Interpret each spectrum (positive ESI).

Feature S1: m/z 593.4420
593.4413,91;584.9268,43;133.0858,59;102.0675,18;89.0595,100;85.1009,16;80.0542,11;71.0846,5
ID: Fragments with one fitting formula: 89.0595 C4H9O2+, 85.1009 C6H13+, 71.0846 C5H11+. Formula: undetermined. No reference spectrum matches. It comes off at 1024 s.

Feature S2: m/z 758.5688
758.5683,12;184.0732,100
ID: Probably PC 34:2, C42H80NO8P, as [M+H]+. (p = 0.88). It comes off at 1017 s.
Peak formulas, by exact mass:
- 184.0732 = C5H15NO4P+
- 758.5683 = C42H81NO8P+ precursor

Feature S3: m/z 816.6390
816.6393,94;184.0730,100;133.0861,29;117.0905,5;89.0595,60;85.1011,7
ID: Fragments with one fitting formula: 133.0861 C6H13O3+, 89.0595 C4H9O2+, 85.1011 C6H13+. Formula: undetermined. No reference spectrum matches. It comes off at 1056 s.

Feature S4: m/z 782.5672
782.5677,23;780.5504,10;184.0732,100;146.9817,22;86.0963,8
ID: C44H81NO8P+; most likely C44H80NO8P as [M+H]+. No structure assigned. This scan alone may not settle the call. (p = 0.86). It comes off at 1037 s.
Peak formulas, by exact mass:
- 86.0963 = C5H12N+
- 184.0732 = C5H15NO4P+
- 782.5677 = C44H81NO8P+ precursor

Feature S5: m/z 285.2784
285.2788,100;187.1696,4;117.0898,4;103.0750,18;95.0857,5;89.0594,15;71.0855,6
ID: Tentatively stearic acid, CCCCCCCCCCCCCCCCCC(=O)O or a related isomer (C18H36O2, [M+H]+). (p = 0.51). It comes off at 1036 s.
Peak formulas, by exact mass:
- 71.0855 = C5H11+
- 95.0857 = C7H11+ (loss of C11H26O2)
- 103.0750 = C5H11O2+ (loss of C13H26)
- 187.1696 = C11H23O2+ (loss of C7H14)
- 285.2788 = C18H37O2+ precursor
Possible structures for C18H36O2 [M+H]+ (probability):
- stearic acid, CCCCCCCCCCCCCCCCCC(=O)O 0.51
- 7,15-dimethylhexadecanoic acid, CC(C)CCCCCCCC(C)CCCCCC(=O)O 0.03
- 10,15-dimethylhexadecanoic acid, CC(C)CCCCC(C)CCCCCCCCC(=O)O 0.03
- other 0.43

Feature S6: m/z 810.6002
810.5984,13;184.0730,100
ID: C46H85NO8P+; most likely C46H84NO8P as [M+H]+. No structure assigned. (p = 0.85). It comes off at 1177 s.
Peak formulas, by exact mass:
- 184.0730 = C5H15NO4P+
- 810.5984 = C46H85NO8P+ precursor

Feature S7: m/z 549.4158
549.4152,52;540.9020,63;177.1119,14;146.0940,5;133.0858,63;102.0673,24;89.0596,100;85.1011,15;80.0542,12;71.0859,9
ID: Fragments with one fitting formula: 89.0596 C4H9O2+, 85.1011 C6H13+, 71.0859 C5H11+. Formula: undetermined. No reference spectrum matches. It comes off at 1032 s.

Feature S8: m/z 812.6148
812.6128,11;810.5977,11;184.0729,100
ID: C46H87NO8P+; most likely C46H86NO8P as [M+H]+. No structure assigned. (p = 0.74). It comes off at 1179 s.
Peak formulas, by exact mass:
- 184.0729 = C5H15NO4P+
- 812.6128 = C46H87NO8P+ precursor

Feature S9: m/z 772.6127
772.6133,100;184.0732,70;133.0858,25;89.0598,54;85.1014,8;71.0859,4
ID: Fragments with one fitting formula: 89.0598 C4H9O2+, 85.1014 C6H13+, 71.0859 C5H11+. Formula: undetermined. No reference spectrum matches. It comes off at 1060 s.

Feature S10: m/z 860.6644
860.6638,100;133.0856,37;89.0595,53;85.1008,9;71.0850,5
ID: Tentatively CCCCCCCCCCCCCCCCCCOCCOCCOCCOCCOCCOCCOCCOCCOCCOCCOCCOCCOCCO or a related isomer (C44H90O14, [M+NH4]+). (p = 0.66). It comes off at 1052 s.
Peak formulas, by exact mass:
- 71.0850 = C5H11+
- 85.1008 = C6H13+
- 89.0595 = C4H9O2+
- 133.0856 = C6H13O3+
- 860.6638 = C44H94NO14+ precursor
Possible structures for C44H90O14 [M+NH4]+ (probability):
- CCCCCCCCCCCCCCCCCCOCCOCCOCCOCCOCCOCCOCCOCCOCCOCCOCCOCCOCCO 0.66
- other 0.34

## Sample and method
Sample origin: Mus musculus
Acquired on: impact II
Study design: Murine airway epithelial LA-4 cells and RAW264.7 macrophages were exposed to Burkholderia thailandensis at two multiplicities of infection and sampled at several times after exposure. Cell extracts and conditioned media were profiled by LC-MS/MS, alongside bacterial monocultures and unexposed cells.
Preparation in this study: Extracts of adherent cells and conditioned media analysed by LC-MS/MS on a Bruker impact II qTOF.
Treatment: exposed to B. thailandensis
Material: conditioned medium
Dose: MOI 20
Time: 3 h post exposure
Strain: RAW264.7
Project: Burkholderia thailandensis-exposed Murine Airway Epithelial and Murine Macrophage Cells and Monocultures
